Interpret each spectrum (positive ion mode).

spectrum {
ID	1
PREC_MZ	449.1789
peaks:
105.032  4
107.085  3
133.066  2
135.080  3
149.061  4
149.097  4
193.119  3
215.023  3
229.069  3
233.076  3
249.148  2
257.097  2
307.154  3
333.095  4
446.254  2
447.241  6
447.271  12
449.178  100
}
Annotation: Tentative composition C21H30NaO9+. This scan alone may not settle the call. Observed at 5.0 min.
Peak assignments: 105.032 C5H6NaO+; 133.066 C9H9O+; 135.080 C7H12NaO+; 149.061 C9H9O2+; 149.097 C10H13O+; 229.069 C8H14NaO6+; 249.148 C13H22NaO3+; 333.095 C15H18NaO7+; 449.178 C21H30NaO9+ (precursor)

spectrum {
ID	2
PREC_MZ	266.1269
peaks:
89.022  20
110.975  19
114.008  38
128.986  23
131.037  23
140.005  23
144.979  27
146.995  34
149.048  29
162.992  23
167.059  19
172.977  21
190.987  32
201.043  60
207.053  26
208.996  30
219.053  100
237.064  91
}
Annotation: Neutral losses: C3H9N to 207.053. Observed at 5.4 min.

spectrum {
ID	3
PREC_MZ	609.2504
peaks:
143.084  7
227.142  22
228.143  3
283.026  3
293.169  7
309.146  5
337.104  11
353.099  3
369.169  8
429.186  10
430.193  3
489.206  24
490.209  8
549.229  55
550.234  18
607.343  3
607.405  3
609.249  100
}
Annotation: Neutral losses: C2H4O2 to 549.229, C6H12O6 to 429.186. Observed at 5.3 min.

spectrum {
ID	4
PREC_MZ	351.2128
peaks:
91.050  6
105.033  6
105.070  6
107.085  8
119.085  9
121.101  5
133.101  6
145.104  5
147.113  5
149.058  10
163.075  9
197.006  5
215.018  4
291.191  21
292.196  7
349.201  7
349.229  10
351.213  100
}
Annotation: Neutral losses: C2H4O2 to 291.191. Fragments with one fitting formula: 147.113 C6H15N2O2+. Observed at 5.6 min.

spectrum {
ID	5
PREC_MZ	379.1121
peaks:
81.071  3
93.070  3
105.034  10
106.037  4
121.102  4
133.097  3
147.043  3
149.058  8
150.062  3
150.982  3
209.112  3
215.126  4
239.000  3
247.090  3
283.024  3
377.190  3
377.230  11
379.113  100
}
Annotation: Fragments with one fitting formula: 121.102 C9H13+, 93.070 C7H9+, 81.071 C6H9+. Observed at 5.6 min.

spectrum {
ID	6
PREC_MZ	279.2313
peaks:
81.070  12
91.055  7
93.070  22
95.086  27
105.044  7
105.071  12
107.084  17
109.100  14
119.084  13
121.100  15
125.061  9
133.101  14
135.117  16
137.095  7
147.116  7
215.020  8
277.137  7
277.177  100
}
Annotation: Tentative composition C18H31O2+. This scan alone may not settle the call. Observed at 5.5 min.

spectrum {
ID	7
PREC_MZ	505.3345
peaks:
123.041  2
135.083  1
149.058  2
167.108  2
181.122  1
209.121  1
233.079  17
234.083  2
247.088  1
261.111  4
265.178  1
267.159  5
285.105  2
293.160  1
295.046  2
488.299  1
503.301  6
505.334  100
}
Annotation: Fragments with one fitting formula: 135.083 C9H11O+. Observed at 5.0 min.

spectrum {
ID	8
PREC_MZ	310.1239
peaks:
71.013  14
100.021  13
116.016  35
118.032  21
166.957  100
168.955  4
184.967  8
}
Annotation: Tentative composition C12H25NO4PS+. Observed at 5.0 min.
Peak assignments: 100.021 C4H6NS+; 116.016 C4H6NOS+; 118.032 C4H8NOS+; 166.957 C3H4O4PS+
Candidates for C12H24NO4PS [M+H]+, with the chance of each: CCCCOP(=O)(OCCCC)SC=CC(=O)NC (in silico) 0.13; not listed 0.87

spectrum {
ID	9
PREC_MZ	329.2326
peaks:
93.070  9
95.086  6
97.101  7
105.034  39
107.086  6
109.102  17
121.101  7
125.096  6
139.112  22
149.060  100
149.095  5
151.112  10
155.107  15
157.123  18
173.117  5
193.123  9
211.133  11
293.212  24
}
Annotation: Ion C18H33O5+, likely [M+H]+ of C18H32O5; structure open. Observed at 5.0 min.
Peak assignments: 93.070 C7H9+; 95.086 C7H11+; 97.101 C7H13+; 105.034 C7H5O+; 107.086 C8H11+; 109.102 C8H13+; 121.101 C9H13+; 125.096 C8H13O+; 139.112 C9H15O+; 149.060 C9H9O2+; 151.112 C10H15O+; 155.107 C9H15O2+; 157.123 C9H17O2+; 173.117 C9H17O3+; 211.133 C12H19O3+; 293.212 C18H29O3+ (2 H2O lost)

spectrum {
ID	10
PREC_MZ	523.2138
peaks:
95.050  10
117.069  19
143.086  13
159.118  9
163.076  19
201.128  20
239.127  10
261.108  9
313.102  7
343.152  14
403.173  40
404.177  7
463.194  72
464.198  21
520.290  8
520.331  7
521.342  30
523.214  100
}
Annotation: Neutral losses: C2H4O2 to 463.194, C6H12O6 to 343.152. Fragments with one fitting formula: 159.118 C12H15+. Observed at 5.1 min.

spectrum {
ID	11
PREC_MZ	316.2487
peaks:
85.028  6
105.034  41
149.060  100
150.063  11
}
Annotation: Tentative composition C17H34NO4+. Observed at 5.0 min.
Peak assignments: 85.028 C4H5O2+; 105.034 C7H5O+; 149.060 C9H9O2+

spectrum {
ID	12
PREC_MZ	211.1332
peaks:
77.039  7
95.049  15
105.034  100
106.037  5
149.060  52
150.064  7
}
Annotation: Ion C12H19O3+, likely [M+H]+ of C12H18O3; structure open. Observed at 5.0 min.
Peak assignments: 77.039 C6H5+; 95.049 C6H7O+; 105.034 C7H5O+; 149.060 C9H9O2+ (C3H10O lost)

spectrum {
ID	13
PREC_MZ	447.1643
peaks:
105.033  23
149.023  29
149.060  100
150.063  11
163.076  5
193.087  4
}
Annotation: Ion C23H27O9+, likely [M+H]+ of C23H26O9; structure open. Class: Benzene and substituted derivatives. Observed at 5.2 min.
Peak assignments: 105.033 C7H5O+; 149.023 C8H5O3+; 149.060 C9H9O2+; 163.076 C10H11O2+; 193.087 C11H13O3+
Candidates for C23H26O9 [M+H]+, with the chance of each: O=C(OCCOCCOCCOCCOC(=O)c1ccccc1C(=O)O)c1ccccc1 (in silico) 0.13; O=C(OCCOCCOC(=O)c1ccccc1C(=O)OCCOCCO)c1ccccc1 (in silico) 0.06; not listed 0.81

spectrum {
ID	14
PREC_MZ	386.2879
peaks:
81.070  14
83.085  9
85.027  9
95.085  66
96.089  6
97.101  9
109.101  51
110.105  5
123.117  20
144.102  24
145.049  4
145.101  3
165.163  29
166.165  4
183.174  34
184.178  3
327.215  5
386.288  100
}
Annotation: Fragments with one fitting formula: 97.101 C7H13+, 83.085 C6H11+. Observed at 5.5 min.

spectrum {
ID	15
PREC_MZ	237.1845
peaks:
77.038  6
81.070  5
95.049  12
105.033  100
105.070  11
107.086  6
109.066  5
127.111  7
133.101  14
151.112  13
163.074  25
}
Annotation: Tentative composition C15H25O2+. This scan alone may not settle the call. Observed at 5.3 min.
Peak assignments: 77.038 C6H5+; 81.070 C6H9+; 95.049 C6H7O+; 105.033 C7H5O+; 105.070 C8H9+; 107.086 C8H11+; 109.066 C7H9O+; 133.101 C10H13+; 151.112 C10H15O+ (C5H10O lost)

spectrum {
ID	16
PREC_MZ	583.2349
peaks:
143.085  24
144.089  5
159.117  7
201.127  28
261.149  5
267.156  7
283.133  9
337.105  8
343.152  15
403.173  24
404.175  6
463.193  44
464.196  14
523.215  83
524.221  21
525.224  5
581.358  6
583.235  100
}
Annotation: Neutral losses: C2H4O2 to 523.215, C6H12O6 to 403.173. Observed at 5.1 min.

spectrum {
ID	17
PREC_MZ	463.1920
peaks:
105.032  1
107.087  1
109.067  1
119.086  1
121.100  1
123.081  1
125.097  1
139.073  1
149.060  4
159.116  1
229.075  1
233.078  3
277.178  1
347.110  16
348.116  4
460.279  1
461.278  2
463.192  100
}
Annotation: Fragments with one fitting formula: 109.067 C7H9O+, 107.087 C8H11+. Observed at 5.3 min.

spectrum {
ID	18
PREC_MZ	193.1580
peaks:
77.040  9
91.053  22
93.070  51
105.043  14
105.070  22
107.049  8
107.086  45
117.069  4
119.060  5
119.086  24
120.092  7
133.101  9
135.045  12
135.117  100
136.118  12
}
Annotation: Fragments with one fitting formula: 107.086 C8H11+, 105.070 C8H9+, 77.040 C6H5+. Observed at 5.3 min.

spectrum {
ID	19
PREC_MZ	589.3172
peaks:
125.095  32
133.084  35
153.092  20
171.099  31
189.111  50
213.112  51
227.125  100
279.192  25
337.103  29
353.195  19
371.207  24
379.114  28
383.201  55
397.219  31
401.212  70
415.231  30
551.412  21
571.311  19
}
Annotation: No confident match or formula. Observed at 5.7 min.

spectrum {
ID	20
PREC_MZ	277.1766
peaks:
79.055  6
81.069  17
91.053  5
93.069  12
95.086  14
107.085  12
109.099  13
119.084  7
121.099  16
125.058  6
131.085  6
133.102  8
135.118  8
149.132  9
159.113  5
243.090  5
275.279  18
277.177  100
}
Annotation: Fragments with one fitting formula: 135.118 C10H15+, 95.086 C7H11+, 79.055 C6H7+. Observed at 5.4 min.

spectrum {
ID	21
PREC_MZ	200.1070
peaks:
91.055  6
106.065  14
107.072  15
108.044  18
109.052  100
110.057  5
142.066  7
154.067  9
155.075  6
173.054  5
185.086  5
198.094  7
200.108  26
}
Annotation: [M+H]+ of C13H13NO; a weak lead is 3-(4-methylanilino)phenol, Cc1ccc(Nc2cccc(O)c2)cc1 or something close to it. Class: Benzene and substituted derivatives. Observed at 5.1 min.
Peak assignments: 91.055 C7H7+; 106.065 C7H8N+ (C6H6O lost); 108.044 C6H6NO+ (C7H8 lost); 142.066 C10H8N+ (C3H6O lost); 154.067 C11H8N+ (C2H6O lost); 200.108 C13H14NO+ (precursor)

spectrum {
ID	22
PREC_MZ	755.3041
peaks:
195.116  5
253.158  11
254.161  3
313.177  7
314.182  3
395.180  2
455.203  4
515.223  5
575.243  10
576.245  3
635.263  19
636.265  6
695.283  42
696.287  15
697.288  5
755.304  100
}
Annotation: Neutral losses: C2H4O2 to 695.283, C6H12O6 to 575.243. Observed at 5.5 min.

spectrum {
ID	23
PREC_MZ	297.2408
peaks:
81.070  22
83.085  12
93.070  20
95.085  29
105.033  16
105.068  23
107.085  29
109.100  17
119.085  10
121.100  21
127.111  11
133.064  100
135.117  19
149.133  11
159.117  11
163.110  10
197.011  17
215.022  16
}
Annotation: Fragments with one fitting formula: 83.085 C6H11+, 81.070 C6H9+. Observed at 5.5 min.

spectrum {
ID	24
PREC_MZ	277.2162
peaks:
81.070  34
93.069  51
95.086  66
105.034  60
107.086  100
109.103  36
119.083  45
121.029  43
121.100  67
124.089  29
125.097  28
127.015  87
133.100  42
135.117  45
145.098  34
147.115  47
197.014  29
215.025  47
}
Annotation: Tentative composition C18H29O2+. Observed at 5.2 min.
Peak assignments: 81.070 C6H9+; 93.069 C7H9+; 95.086 C7H11+; 105.034 C7H5O+; 107.086 C8H11+; 109.103 C8H13+; 121.029 C7H5O2+; 125.097 C8H13O+; 135.117 C10H15+

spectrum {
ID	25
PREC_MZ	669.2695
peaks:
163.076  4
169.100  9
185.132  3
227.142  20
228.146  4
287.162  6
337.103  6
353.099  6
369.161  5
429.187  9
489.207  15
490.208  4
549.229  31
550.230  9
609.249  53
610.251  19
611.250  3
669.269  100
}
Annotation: Neutral losses: C2H4O2 to 609.249, C6H12O6 to 489.207. Observed at 5.3 min.

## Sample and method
Species: Homo sapiens
MS platform: maXis
Preparation in this study: Samples extracted with ethanol; C18 reversed-phase UPLC on a Bruker maXis Impact QTOF, positive polarity LC-MS/MS.
Run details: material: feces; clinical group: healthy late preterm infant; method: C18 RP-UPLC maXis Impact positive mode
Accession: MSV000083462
